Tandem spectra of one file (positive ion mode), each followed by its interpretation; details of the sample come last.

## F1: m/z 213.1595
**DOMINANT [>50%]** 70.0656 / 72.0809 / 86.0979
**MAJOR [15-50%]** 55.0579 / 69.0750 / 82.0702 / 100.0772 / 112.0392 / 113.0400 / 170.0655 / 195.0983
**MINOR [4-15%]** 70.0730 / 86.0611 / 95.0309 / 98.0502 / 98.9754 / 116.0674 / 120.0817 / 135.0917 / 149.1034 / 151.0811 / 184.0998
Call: C11H21N2O2+; most likely C11H20N2O2 as [M+H]+. No structure assigned. tR 2.4 min.

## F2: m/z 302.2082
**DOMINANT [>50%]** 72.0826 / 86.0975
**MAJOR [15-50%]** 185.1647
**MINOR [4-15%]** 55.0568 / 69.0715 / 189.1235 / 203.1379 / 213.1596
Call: [M+H]+ of C14H27N3O4; a weak lead is Ile-Val-Ala, CCC(C)C(N)C(=O)NC(C(=O)NC(C)C(=O)O)C(C)C or something close to it. Likely class: Polypeptides. tR 2.4 min.
Peaks: 86.0975 = C5H12N+ | 185.1647 = C10H21N2O+ loss of C4H7NO3 | 189.1235 = C8H17N2O3+ loss of C6H11NO | 213.1596 = C11H21N2O2+ loss of C3H7NO2
Ranked candidates for C14H27N3O4 [M+H]+: Ile-Val-Ala, CCC(C)C(N)C(=O)NC(C(=O)NC(C)C(=O)O)C(C)C (24%) | Val-Ile-Ala, CCC(C)C(NC(=O)C(N)C(C)C)C(=O)NC(C)C(=O)O (4%) | Leu-Val-Ala, CC(C)CC(N)C(=O)NC(C(=O)NC(C)C(=O)O)C(C)C (3%) | none of these (69%)

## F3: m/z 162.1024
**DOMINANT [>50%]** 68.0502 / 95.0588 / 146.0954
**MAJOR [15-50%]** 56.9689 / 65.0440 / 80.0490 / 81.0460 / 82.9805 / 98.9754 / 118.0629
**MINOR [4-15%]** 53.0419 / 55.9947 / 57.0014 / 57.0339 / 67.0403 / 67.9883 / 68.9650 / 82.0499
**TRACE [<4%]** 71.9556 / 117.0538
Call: Ion formula C9H12N3+; adduct and structure open. May be an in-source fragment. Some main peaks are unassigned, so the spectrum may be mixed. tR 2.5 min.

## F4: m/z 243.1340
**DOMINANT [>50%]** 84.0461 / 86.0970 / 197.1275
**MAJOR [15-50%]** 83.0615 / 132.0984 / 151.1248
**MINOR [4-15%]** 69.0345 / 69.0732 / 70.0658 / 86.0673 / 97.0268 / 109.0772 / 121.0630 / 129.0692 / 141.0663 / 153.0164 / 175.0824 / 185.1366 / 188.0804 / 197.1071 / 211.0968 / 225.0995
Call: By mass alone: 109.0772 C6H9N2+, 86.0970 C5H12N+, 83.0615 C4H7N2+, 70.0658 C4H8N+, 69.0345 C4H5O+. Possible markers: 86.0970 (leucine or isoleucine immonium). tR 2.5 min.

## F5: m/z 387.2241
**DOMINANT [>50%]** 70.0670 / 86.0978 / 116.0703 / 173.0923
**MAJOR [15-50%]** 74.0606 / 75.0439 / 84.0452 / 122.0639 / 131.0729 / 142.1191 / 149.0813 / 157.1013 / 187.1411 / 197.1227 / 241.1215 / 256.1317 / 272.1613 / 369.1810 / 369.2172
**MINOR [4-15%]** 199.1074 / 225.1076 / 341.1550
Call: Ion formula probably C17H31N4O6+. tR 2.6 min.
Peaks: 74.0606 = C3H8NO+ | 75.0439 = C3H7O2+ | 84.0452 = C4H6NO+ | 86.0978 = C5H12N+ | 116.0703 = C5H10NO2+ | 131.0729 = C9H9N+• | 149.0813 = C6H13O4+ | 157.1013 = C12H13+ | 173.0923 = C7H13N2O3+ | 199.1074 = C9H15N2O3+ loss of C8H16N2O3 | 225.1076 = C7H17N2O6+ loss of C10H14N2 | 272.1613 = C12H22N3O4+ loss of C5H9NO2

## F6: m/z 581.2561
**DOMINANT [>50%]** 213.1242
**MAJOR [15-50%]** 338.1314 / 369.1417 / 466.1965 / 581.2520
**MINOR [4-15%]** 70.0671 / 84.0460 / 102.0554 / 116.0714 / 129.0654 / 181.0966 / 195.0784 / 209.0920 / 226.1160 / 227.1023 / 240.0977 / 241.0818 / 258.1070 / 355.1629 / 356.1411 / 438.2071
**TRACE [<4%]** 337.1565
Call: C25H37N6O10+; most likely C25H36N6O10 as [M+H]+. No structure assigned. This scan alone may not settle the call. tR 2.5 min.
Peaks: 102.0554 = C4H8NO2+ | 116.0714 = C5H10NO2+ | 129.0654 = C5H9N2O2+ | 209.0920 = C10H13N2O3+ | 213.1242 = C10H17N2O3+ | 226.1160 = C5H16N5O5+ | 227.1023 = C10H15N2O4+ | 240.0977 = C10H14N3O4+ | 241.0818 = C10H13N2O5+ | 338.1314 = C10H20N5O8+ | 369.1417 = C15H21N4O7+ | 438.2071 = C17H32N3O10+ loss of C8H5N3 | 466.1965 = C20H28N5O8+ loss of C5H9NO2 | 581.2520 = C25H37N6O10+ precursor

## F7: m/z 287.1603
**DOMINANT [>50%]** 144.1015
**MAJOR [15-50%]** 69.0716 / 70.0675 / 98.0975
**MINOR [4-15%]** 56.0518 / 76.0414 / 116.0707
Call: C13H23N2O5+; most likely C13H22N2O5 as [M+H]+. No structure assigned. Likely class: Carboxylic acids and derivatives. This scan alone may not settle the call. tR 2.4 min.
Peaks: 98.0975 = C6H12N+ loss of C7H11NO5 | 116.0707 = C5H10NO2+ loss of C8H13NO3 | 144.1015 = C7H14NO2+ loss of C6H9NO3

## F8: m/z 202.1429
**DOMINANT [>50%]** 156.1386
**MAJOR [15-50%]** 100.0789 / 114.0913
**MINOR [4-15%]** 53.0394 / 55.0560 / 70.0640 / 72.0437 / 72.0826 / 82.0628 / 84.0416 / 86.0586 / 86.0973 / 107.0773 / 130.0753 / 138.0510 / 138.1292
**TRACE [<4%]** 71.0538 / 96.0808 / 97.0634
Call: Ion formula probably C10H20NO3+. The call may need more than this one scan. tR 2.5 min.
Peaks: 53.0394 = C4H5+ loss of C6H15NO3 | 72.0437 = C3H6NO+ loss of C7H14O2 | 86.0973 = C5H12N+ loss of C5H8O3 | 114.0913 = C6H12NO+ loss of C4H8O2 | 138.1292 = C9H16N+ loss of CH2O2 + H2O | 156.1386 = C9H18NO+ loss of CH2O2
Ranked candidates for C10H19NO3 [M+H]+: CC(=O)C(C)NC(CC(C)C)C(=O)O (in silico) (11%) | 4-methyl-2-(2-oxobutylamino)pentanoic acid, CCC(=O)CNC(CC(C)C)C(=O)O (4%) | none of these (85%)

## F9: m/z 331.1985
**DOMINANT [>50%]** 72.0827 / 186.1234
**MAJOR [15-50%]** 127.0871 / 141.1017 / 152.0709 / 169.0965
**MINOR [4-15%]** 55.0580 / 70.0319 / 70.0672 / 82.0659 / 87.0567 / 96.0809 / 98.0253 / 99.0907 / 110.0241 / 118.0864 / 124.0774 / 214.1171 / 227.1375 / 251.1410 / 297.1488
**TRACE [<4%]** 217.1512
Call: [M+H]+ of C14H26N4O5; a weak lead is Asn-Val-Val, CC(C)C(NC(=O)C(NC(=O)C(N)CC(N)=O)C(C)C)C(=O)O or something close to it. Likely class: Polypeptides. tR 2.5 min.
Peaks: 82.0659 = C5H8N+ | 87.0567 = C3H7N2O+ | 96.0809 = C6H10N+ | 110.0241 = C5H4NO2+ | 118.0864 = C5H12NO2+ | 127.0871 = C6H11N2O+ | 141.1017 = C7H13N2O+ loss of C7H14N2O4 | 152.0709 = C8H10NO2+ loss of C6H17N3O3 | 169.0965 = C8H13N2O2+ loss of C6H14N2O3 | 186.1234 = C8H16N3O2+ loss of C6H11NO3 | 251.1410 = C13H19N2O3+ loss of CH8N2O2
Ranked candidates for C14H26N4O5 [M+H]+: Asn-Val-Val, CC(C)C(NC(=O)C(NC(=O)C(N)CC(N)=O)C(C)C)C(=O)O (51%) | none of these (49%)

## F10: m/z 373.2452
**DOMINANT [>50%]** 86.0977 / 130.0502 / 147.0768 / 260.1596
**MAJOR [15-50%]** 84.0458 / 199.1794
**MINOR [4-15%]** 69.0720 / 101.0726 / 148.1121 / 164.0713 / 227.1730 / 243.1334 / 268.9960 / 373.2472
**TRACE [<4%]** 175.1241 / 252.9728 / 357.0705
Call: [M+H]+ of C17H32N4O5; a weak lead is Ile-Ile-Gln, CCC(C)C(N)C(=O)NC(C(=O)NC(CCC(N)=O)C(=O)O)C(C)CC or something close to it. Likely class: Polypeptides. tR 2.5 min.
Peaks: 84.0458 = C4H6NO+ | 86.0977 = C5H12N+ | 130.0502 = C5H8NO3+ | 147.0768 = C5H11N2O3+ | 148.1121 = C10H14N+ | 164.0713 = C9H10NO2+ | 243.1334 = C11H19N2O4+ loss of C6H14N2O | 260.1596 = C11H22N3O4+ loss of C6H11NO | 373.2472 = C17H33N4O5+ precursor
Ranked candidates for C17H32N4O5 [M+H]+: Leu-Leu-Gln, CC(C)CC(N)C(=O)NC(CC(C)C)C(=O)NC(CCC(N)=O)C(=O)O (12%) | Ile-Ile-Gln, CCC(C)C(N)C(=O)NC(C(=O)NC(CCC(N)=O)C(=O)O)C(C)CC (9%) | Leu-Ile-Gln, CCC(C)C(NC(=O)C(N)CC(C)C)C(=O)NC(CCC(N)=O)C(=O)O (8%) | Ile-Leu-Gln, CCC(C)C(N)C(=O)NC(CC(C)C)C(=O)NC(CCC(N)=O)C(=O)O (7%) | none of these (64%)

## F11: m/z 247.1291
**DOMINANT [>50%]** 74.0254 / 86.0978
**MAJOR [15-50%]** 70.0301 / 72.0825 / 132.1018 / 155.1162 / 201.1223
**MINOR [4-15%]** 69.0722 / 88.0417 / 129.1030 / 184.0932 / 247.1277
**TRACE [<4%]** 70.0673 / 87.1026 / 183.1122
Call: Ion formula C10H19N2O5+; adduct and structure open. This scan alone may not settle the call. tR 2.6 min.

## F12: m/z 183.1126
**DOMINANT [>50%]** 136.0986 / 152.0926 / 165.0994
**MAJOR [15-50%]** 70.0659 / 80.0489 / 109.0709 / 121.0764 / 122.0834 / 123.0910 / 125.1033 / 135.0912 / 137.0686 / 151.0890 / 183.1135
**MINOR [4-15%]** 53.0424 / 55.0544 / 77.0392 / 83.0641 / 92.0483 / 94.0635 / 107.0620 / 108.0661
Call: C9H15N2O2+; most likely C9H14N2O2 as [M+H]+. No structure assigned. tR 2.4 min.

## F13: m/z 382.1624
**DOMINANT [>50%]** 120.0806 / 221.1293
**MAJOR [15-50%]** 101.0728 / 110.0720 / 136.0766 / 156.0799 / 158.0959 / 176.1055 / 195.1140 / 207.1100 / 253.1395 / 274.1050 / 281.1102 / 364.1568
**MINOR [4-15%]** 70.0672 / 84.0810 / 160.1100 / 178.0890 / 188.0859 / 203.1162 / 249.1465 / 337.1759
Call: By mass alone: 136.0766 C8H10NO+, 120.0806 C8H10N+, 84.0810 C5H10N+. Possible markers: 136.0766 (tyrosine immonium), 120.0806 (phenylalanine immonium). Tentative formulas, best first: C15H29NO8P+, score 0.31. tR 2.4 min.

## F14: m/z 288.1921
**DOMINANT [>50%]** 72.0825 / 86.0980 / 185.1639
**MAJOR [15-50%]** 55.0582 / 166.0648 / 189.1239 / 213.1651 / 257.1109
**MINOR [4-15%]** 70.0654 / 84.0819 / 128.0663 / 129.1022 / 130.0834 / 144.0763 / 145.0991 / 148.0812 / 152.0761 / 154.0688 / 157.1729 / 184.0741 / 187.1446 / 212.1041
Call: By mass alone: 144.0763 C5H10N3O2+, 84.0819 C5H10N+, 70.0654 C4H8N+. tR 2.4 min.

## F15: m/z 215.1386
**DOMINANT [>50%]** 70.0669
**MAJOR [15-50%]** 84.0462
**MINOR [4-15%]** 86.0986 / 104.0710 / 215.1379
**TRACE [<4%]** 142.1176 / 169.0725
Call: Ion formula probably C10H19N2O3+. This scan alone may not settle the call. Some main peaks are unassigned, so the spectrum may be mixed. tR 2.4 min.

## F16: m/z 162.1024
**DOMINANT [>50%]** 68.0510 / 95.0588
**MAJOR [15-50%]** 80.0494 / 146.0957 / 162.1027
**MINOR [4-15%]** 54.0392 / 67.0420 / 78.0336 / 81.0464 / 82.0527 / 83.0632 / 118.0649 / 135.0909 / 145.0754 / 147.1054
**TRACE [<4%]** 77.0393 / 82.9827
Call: Ion formula C9H12N3+; adduct and structure open. May be an in-source fragment. Some main peaks are unassigned, so the spectrum may be mixed. tR 2.5 min.

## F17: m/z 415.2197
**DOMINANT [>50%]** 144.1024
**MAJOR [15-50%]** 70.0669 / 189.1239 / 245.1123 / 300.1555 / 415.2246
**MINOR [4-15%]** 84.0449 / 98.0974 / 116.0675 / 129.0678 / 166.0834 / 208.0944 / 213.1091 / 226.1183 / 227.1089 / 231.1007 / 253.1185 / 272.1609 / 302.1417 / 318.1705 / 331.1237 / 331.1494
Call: By mass alone: 98.0974 C6H12N+, 84.0449 C4H6NO+. Tentative formulas, best first: C18H31N4O7+, score 0.14. tR 2.6 min.

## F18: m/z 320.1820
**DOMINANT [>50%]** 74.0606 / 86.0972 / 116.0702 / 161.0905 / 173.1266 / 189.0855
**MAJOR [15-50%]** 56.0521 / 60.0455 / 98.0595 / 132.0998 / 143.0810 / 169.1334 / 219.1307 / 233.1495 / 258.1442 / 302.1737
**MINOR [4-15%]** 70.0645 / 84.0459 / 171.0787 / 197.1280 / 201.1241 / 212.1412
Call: C13H26N3O6+; most likely C13H25N3O6 as [M+H]+. No structure assigned. Likely class: Polypeptides. tR 2.6 min.
Peaks: 60.0455 = C2H6NO+ | 70.0645 = C4H8N+ | 74.0606 = C3H8NO+ | 86.0972 = C5H12N+ | 98.0595 = C5H8NO+ | 116.0702 = C5H10NO2+ | 143.0810 = C6H11N2O2+ loss of C7H15NO4 | 169.1334 = C9H17N2O+ loss of C4H9NO5 | 171.0787 = C10H9N3+• | 197.1280 = C10H17N2O2+ loss of C3H9NO4 | 201.1241 = C9H17N2O3+ loss of C4H9NO3 | 233.1495 = C10H21N2O4+ loss of C3H5NO2 | 258.1442 = C11H20N3O4+ loss of C2H6O2 | 302.1737 = C13H24N3O5+ loss of H2O

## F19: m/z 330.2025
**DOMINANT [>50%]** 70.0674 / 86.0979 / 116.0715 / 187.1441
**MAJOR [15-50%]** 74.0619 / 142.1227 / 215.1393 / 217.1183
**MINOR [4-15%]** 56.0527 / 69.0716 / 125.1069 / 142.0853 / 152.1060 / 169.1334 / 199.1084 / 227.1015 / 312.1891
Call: [M+H]+ of C15H27N3O5; a weak lead is Ile-Thr-Pro, CCC(C)C(N)C(=O)NC(C(=O)N1CCCC1C(=O)O)C(C)O or something close to it. Likely class: Carboxylic acids and derivatives. tR 2.5 min.
Peaks: 116.0715 = C5H10NO2+ | 125.1069 = C7H13N2+ | 142.1227 = C8H16NO+ loss of C7H12N2O4 | 169.1334 = C9H17N2O+ loss of C6H11NO4 | 187.1441 = C9H19N2O2+ loss of C6H9NO3 | 199.1084 = C9H15N2O3+ loss of C6H13NO2 | 215.1393 = C10H19N2O3+ loss of C5H9NO2 | 217.1183 = C9H17N2O4+ loss of C6H11NO
Ranked candidates for C15H27N3O5 [M+H]+: Ile-Thr-Pro, CCC(C)C(N)C(=O)NC(C(=O)N1CCCC1C(=O)O)C(C)O (25%) | Leu-Thr-Pro, CC(C)CC(N)C(=O)NC(C(=O)N1CCCC1C(=O)O)C(C)O (13%) | none of these (62%)

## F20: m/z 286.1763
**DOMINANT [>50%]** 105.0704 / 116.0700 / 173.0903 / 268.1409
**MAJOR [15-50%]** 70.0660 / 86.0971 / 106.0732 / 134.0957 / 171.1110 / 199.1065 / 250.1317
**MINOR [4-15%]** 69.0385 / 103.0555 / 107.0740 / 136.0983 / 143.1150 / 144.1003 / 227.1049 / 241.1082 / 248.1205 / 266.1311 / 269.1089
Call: C13H24N3O4+; most likely C13H23N3O4 as [M+H]+. No structure assigned. tR 2.5 min.
Peaks: 70.0660 = C4H8N+ | 86.0971 = C5H12N+ | 103.0555 = C8H7+ loss of C5H17N3O4 | 105.0704 = C8H9+ loss of C5H15N3O4 | 116.0700 = C5H10NO2+ loss of C8H14N2O2 | 134.0957 = C9H12N+ loss of C4H12N2O4 | 136.0983 = C5H14NO3+ loss of C8H10N2O | 227.1049 = C10H15N2O4+ loss of C3H9N | 250.1317 = C13H18N2O3+• | 268.1409 = C13H20N2O4+•
Ranked candidates for C13H23N3O4 [M+H]+: CC(C)CC(N)C(=O)NCC(=O)N1CCCC1C(=O)O (20%) | Ile-Gly-Pro, CCC(C)C(N)C(=O)NCC(=O)N1CCCC1C(=O)O (13%) | Gly-Leu-Pro, CC(C)CC(NC(=O)CN)C(=O)N1CCCC1C(=O)O (6%) | Leu-Pro-Gly, CC(C)CC(N)C(=O)N1CCCC1C(=O)NCC(=O)O (5%) | Gly-Ile-Pro, CCC(C)C(NC(=O)CN)C(=O)N1CCCC1C(=O)O (5%) | none of these (51%)

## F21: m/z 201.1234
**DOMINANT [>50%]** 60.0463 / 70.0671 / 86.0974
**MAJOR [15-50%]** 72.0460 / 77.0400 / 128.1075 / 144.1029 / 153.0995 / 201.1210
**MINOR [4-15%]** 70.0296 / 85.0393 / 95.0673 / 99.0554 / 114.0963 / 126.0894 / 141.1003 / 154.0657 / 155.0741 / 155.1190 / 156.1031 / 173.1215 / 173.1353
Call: C9H17N2O3+; most likely C9H16N2O3 as [M+H]+. No structure assigned. Some main peaks are unassigned, so the spectrum may be mixed. tR 2.4 min.

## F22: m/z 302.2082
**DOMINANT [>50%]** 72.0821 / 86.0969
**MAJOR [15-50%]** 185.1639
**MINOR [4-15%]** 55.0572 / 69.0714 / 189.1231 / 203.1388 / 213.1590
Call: [M+H]+ of C14H27N3O4; a weak lead is Ile-Val-Ala, CCC(C)C(N)C(=O)NC(C(=O)NC(C)C(=O)O)C(C)C or something close to it. Likely class: Polypeptides. tR 2.4 min.
Peaks: 72.0821 = C4H10N+ | 86.0969 = C5H12N+ | 189.1231 = C8H17N2O3+ loss of C6H11NO | 203.1388 = C9H19N2O3+ loss of C5H9NO | 213.1590 = C11H21N2O2+ loss of C3H7NO2
Ranked candidates for C14H27N3O4 [M+H]+: Ile-Val-Ala, CCC(C)C(N)C(=O)NC(C(=O)NC(C)C(=O)O)C(C)C (24%) | Val-Ile-Ala, CCC(C)C(NC(=O)C(N)C(C)C)C(=O)NC(C)C(=O)O (4%) | Leu-Val-Ala, CC(C)CC(N)C(=O)NC(C(=O)NC(C)C(=O)O)C(C)C (3%) | none of these (69%)

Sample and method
Source given for the study: vinegar
MS platform: Agilent 5977B,  TripleTOF5600
This injection: material: commercial vinegar
Project: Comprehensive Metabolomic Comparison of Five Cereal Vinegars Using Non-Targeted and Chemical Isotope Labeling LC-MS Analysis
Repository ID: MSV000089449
